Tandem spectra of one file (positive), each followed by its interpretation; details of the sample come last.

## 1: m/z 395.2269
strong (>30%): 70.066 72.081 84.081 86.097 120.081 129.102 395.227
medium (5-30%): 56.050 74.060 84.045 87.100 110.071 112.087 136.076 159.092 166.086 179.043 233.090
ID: Ion C17H32N4NaO5+, likely [M+Na]+ of C17H32N4O5; structure open. This ion alone may not settle the call. Estimated probability 0.74. Observed at 168 s.
Annotated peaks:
56.050 C3H6N+
70.066 C4H8N+
72.081 C4H10N+
74.060 C3H8NO+
84.045 C4H6NO+
84.081 C5H10N+
86.097 C5H12N+
110.071 C5H8N3+
112.087 C5H10N3+
120.081 C8H10N+
129.102 C6H13N2O+
136.076 C8H10NO+
159.092 C10H11N2+
166.086 C9H12NO2+
179.043 C6H8N2NaO3+
233.090 C10H14N2NaO3+
395.227 C17H32N4NaO5+ precursor

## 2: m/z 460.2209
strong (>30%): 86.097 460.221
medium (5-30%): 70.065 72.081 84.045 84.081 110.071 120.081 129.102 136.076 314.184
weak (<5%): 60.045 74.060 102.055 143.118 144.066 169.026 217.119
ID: Ion C25H31N3NaO4+, likely [M+Na]+ of C25H31N3O4; structure open. Estimated probability 0.75. Observed at 169 s.
Chance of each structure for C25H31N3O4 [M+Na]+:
Dicoumaroyl Spermidine, O=C(C=Cc1ccc(O)cc1)NCCCCNCCCNC(=O)C=Cc1ccc(O)cc1: 14%
O=C1CC(c2ccc(O)cc2)NCCCN(C(=O)C=Cc2ccc(O)cc2)CCCCN1: 13%
Lunarine, O=C1CCC23C=CC(=O)NCCCCNCCCNC(=O)C=Cc4ccc(c2c4)OC3C1: 8%
something else: 65%
Annotated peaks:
60.045 C2H6NO+
70.065 C4H8N+
72.081 C4H10N+
74.060 C3H8NO+
84.045 C4H6NO+
84.081 C5H10N+
86.097 C5H12N+
102.055 C4H8NO2+
110.071 C5H8N3+
120.081 C8H10N+
129.102 C6H13N2O+
136.076 C8H10NO+
143.118 C7H15N2O+
144.066 C6H10NO3+
169.026 C9H6NaO2+
217.119 C9H17N2O4+
314.184 C16H25N3NaO2+
460.221 C25H31N3NaO4+ precursor

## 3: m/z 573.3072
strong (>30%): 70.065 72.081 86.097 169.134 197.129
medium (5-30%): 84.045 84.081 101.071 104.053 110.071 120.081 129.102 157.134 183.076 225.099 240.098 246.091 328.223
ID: By mass alone: 169.134 C9H17N2O+, 157.134 C8H17N2O+, 129.102 C6H13N2O+, 120.081 C8H10N+, 110.071 C5H8N3+, 101.071 C4H9N2O+, 86.097 C5H12N+, 84.081 C5H10N+, 84.045 C4H6NO+, 72.081 C4H10N+, 70.065 C4H8N+. Observed at 171 s.

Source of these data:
Species: Mus musculus
Mass spectrometer: Q Exactive
Extract: methanol-water (1:1)
Method: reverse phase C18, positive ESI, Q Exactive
Material: stomach
Project: ABX 3D Mouse Plates 1-16
Tags: 3DMouse
